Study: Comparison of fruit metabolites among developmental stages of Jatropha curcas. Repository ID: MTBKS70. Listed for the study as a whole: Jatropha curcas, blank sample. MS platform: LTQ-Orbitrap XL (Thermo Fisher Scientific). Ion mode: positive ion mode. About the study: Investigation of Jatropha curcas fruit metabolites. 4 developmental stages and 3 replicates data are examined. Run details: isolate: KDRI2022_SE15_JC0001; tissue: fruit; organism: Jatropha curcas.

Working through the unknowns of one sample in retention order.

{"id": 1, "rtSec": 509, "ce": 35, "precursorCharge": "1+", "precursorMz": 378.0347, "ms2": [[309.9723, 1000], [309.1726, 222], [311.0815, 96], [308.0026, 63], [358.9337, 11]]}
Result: Reads as inorganic or metal-containing ion. This scan alone may not settle the call.

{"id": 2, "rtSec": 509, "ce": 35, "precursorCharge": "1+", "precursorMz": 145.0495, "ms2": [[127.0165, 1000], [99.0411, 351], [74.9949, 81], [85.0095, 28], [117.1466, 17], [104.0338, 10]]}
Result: Best ion formula, uncertain: C6H9O4+. This scan alone may not settle the call. Much of the strong signal is not assigned to this ion.

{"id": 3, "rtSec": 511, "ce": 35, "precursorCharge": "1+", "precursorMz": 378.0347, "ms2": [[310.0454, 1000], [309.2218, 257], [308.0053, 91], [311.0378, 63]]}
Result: Reads as inorganic or metal-containing ion. This scan alone may not settle the call.

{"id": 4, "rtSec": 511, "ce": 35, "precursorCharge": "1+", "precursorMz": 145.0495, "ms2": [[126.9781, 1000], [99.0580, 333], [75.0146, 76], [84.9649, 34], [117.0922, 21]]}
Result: Best ion formula, uncertain: C6H9O4+. This scan alone may not settle the call. Much of the strong signal is not assigned to this ion.

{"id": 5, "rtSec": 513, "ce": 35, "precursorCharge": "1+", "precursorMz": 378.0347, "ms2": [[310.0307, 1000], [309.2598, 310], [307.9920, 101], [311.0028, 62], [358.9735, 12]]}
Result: Reads as inorganic or metal-containing ion. This scan alone may not settle the call.

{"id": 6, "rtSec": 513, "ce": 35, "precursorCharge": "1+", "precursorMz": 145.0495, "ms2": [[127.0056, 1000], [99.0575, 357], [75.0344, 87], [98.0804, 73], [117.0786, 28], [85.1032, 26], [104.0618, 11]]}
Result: Best ion formula, uncertain: C6H9O4+. Much of the strong signal is not assigned to this ion.

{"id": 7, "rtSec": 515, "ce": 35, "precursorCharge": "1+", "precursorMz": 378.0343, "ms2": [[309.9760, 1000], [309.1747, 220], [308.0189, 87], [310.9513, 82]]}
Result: Reads as inorganic or metal-containing ion.

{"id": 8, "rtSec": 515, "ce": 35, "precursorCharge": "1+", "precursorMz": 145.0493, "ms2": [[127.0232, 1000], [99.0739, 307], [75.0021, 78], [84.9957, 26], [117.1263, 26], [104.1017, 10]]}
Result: Best ion formula, uncertain: C6H9O4+. This scan alone may not settle the call. Much of the strong signal is not assigned to this ion.

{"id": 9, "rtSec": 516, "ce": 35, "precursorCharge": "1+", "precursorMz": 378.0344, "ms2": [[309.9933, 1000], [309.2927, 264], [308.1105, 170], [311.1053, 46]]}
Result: Reads as inorganic or metal-containing ion. This scan alone may not settle the call.

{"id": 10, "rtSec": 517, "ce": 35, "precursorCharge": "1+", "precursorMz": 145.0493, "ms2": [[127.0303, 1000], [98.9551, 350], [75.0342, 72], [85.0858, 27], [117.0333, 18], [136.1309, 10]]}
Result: Best ion formula, uncertain: C6H9O4+. This scan alone may not settle the call. Much of the strong signal is not assigned to this ion.

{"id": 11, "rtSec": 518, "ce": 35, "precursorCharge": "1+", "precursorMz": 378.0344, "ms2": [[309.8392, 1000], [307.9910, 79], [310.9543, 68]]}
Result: Reads as inorganic or metal-containing ion. This scan alone may not settle the call.

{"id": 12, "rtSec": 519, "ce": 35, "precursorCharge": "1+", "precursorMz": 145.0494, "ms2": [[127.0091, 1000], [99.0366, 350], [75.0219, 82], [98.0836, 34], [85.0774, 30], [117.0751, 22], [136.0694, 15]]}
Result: Best ion formula, uncertain: C6H9O4+. Much of the strong signal is not assigned to this ion.

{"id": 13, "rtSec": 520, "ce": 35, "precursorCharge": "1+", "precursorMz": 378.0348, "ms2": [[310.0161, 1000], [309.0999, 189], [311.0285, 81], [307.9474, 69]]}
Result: Reads as inorganic or metal-containing ion. This scan alone may not settle the call.

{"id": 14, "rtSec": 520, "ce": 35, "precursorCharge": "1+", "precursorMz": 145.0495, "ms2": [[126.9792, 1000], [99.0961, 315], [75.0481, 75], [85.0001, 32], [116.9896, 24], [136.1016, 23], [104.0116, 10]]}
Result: Best ion formula, uncertain: C6H9O4+. Much of the strong signal is not assigned to this ion.

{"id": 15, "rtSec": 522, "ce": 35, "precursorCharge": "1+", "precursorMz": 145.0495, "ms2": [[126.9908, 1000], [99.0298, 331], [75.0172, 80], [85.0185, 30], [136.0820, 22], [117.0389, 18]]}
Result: Best ion formula, uncertain: C6H9O4+. This scan alone may not settle the call. Much of the strong signal is not assigned to this ion.

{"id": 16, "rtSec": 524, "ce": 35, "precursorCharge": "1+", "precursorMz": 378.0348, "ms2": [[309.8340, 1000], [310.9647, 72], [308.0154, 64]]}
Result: Reads as inorganic or metal-containing ion. This scan alone may not settle the call.

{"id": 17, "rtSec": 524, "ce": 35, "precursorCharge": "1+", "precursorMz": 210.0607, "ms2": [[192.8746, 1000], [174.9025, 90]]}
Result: Reads as inorganic or metal-containing ion. This scan alone may not settle the call.

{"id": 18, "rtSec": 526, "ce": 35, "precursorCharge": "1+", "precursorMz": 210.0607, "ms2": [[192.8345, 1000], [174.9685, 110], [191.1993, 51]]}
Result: Reads as inorganic or metal-containing ion. This scan alone may not settle the call.

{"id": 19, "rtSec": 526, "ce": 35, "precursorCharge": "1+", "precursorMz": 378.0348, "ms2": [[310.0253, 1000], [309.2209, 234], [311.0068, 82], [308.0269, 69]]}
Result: Reads as inorganic or metal-containing ion. This scan alone may not settle the call.

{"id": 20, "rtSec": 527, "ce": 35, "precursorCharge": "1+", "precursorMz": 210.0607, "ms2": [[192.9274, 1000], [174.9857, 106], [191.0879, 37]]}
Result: Reads as inorganic or metal-containing ion. This scan alone may not settle the call.

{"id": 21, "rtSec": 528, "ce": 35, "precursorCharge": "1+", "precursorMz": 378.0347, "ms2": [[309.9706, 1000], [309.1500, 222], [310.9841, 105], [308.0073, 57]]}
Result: Reads as inorganic or metal-containing ion. This scan alone may not settle the call.

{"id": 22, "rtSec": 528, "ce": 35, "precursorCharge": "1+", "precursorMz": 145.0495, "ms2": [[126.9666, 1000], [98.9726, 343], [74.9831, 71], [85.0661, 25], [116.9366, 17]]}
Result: Best ion formula, uncertain: C6H9O4+. This scan alone may not settle the call. Much of the strong signal is not assigned to this ion.

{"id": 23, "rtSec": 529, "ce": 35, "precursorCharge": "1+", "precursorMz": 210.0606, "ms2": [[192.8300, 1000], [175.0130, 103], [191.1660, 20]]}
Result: Reads as inorganic or metal-containing ion. This scan alone may not settle the call.

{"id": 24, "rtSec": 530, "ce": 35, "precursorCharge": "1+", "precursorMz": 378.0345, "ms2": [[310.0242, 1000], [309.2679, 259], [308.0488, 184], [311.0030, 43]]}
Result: Reads as inorganic or metal-containing ion. This scan alone may not settle the call.

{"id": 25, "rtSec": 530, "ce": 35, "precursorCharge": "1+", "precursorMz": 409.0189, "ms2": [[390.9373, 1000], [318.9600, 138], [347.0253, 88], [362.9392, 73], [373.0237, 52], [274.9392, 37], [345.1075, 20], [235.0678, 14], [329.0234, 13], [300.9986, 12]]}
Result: Reads as inorganic or metal-containing ion. This scan alone may not settle the call.
